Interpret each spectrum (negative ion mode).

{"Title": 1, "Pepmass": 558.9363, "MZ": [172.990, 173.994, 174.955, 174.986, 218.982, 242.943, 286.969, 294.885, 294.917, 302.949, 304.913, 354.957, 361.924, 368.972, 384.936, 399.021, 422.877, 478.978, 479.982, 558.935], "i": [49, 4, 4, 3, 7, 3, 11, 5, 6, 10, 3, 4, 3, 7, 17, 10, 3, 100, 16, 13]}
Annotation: Reads as inorganic or metal-containing ion. Estimated probability 0.80. Energy setting: 20.

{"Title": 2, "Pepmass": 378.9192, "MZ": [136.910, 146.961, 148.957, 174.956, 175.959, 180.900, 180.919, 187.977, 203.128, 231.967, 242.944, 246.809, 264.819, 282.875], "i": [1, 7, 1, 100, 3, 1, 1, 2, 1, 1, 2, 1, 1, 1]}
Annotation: Reads as inorganic or metal-containing ion. Estimated probability 0.80. Energy setting: 30.

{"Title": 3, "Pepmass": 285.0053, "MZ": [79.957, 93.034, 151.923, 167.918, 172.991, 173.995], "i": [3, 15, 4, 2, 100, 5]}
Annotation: Fragments with one fitting formula: 93.034 C6H5O-. Formula candidates: C12H5ClF3N2O- 0.22. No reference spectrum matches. Energy setting: 30.

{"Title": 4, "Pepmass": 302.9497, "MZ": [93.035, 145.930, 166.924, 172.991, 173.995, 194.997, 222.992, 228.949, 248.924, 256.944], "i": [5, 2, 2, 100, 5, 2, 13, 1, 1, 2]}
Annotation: Mass differences fit SO3 to 222.992. Fragments with one fitting formula: 93.035 C6H5O-. No formula scored well. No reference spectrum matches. Energy setting: 25.

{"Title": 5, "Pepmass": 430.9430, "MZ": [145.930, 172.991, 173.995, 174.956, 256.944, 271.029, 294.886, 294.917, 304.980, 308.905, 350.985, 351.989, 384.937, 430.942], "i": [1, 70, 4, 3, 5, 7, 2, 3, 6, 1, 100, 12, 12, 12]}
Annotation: Mass differences fit CH2O2 to 384.937, SO3 to 350.985. No formula scored well. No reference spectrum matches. Energy setting: 20.

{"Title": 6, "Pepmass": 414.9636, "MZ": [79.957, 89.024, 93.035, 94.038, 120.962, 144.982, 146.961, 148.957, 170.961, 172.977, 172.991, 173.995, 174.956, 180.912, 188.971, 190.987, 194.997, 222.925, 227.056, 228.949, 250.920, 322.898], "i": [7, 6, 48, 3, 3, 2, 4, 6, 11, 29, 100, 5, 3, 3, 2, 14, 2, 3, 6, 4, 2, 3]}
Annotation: Reads as inorganic or metal-containing ion. This scan alone may not settle the call. Estimated probability 0.78. Energy setting: 50.

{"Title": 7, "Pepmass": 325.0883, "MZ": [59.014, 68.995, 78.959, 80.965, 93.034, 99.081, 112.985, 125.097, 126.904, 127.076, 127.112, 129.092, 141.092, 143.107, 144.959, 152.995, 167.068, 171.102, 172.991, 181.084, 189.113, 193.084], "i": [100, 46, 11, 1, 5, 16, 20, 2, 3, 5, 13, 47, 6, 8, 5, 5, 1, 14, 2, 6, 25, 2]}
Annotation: Fragments with one fitting formula: 171.102 C9H15O3-, 129.092 C7H13O2-, 127.112 C8H15O-, 99.081 C6H11O-, 93.034 C6H5O-, 59.014 C2H3O2-. No formula scored well. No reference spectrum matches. Energy setting: 50.

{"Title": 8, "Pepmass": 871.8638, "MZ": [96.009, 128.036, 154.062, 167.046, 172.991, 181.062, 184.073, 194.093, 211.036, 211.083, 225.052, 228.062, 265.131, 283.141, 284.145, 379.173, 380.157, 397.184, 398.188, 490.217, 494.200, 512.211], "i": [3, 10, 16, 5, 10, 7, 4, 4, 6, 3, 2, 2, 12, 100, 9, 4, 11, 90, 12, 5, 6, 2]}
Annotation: Fragments with one fitting formula: 154.062 C6H8N3O2-, 128.036 C5H6NO3-. No formula scored well. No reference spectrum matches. Energy setting: 30.

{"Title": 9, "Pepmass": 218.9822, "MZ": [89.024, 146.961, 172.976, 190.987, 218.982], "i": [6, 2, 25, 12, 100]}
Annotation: Reads as inorganic or metal-containing ion. Estimated probability 0.80. Energy setting: 10.

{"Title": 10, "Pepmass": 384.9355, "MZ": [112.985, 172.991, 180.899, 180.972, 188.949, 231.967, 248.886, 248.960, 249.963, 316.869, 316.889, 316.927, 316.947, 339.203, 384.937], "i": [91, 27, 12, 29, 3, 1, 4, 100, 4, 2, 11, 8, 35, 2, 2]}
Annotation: Likely salt cluster ion: C6O6F9Na2-. This scan alone may not settle the call. Estimated probability 0.92. Energy setting: 10.

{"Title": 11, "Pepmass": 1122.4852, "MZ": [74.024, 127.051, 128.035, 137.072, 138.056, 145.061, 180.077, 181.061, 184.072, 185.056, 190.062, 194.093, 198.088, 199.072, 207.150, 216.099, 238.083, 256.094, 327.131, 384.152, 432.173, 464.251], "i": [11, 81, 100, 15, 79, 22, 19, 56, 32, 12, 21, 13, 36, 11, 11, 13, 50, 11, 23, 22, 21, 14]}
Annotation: Fragments with one fitting formula: 145.061 C5H9N2O3-, 138.056 C7H8NO2-, 137.072 C7H9N2O-, 128.035 C5H6NO3-, 127.051 C5H7N2O2-, 74.024 C2H4NO2-. No formula scored well. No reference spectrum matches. Energy setting: 50.

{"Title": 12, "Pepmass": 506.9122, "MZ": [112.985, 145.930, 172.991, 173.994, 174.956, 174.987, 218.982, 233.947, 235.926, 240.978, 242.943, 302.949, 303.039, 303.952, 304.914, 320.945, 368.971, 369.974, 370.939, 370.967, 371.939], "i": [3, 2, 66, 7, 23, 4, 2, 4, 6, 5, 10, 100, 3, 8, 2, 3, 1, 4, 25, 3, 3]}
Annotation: Reads as inorganic or metal-containing ion. Estimated probability 0.80. Energy setting: 20.

{"Title": 13, "Pepmass": 121.0294, "MZ": [92.026, 93.034, 94.029, 121.029], "i": [3, 1, 4, 100], "assignment": ["C6H4O-•", "C6H5O- (CO lost)", "", "C7H5O2- (precursor)"]}
Annotation: Ion formula C7H5O2-; adduct and structure open. Estimated probability 1.00. Energy setting: 25.

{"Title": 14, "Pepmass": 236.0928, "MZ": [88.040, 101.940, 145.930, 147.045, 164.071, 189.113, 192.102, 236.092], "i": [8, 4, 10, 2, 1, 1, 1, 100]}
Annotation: Ion formula C12H14NO4-; adduct and structure open. Energy setting: 10.

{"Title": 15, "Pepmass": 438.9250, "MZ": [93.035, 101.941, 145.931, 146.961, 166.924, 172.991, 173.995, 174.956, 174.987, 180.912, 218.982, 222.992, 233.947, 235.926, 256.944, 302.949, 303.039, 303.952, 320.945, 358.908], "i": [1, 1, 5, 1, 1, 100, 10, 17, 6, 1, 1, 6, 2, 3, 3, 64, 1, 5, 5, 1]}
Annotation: Reads as inorganic or metal-containing ion. Estimated probability 0.80. Energy setting: 25.

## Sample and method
Study organism: Homo sapiens
Project: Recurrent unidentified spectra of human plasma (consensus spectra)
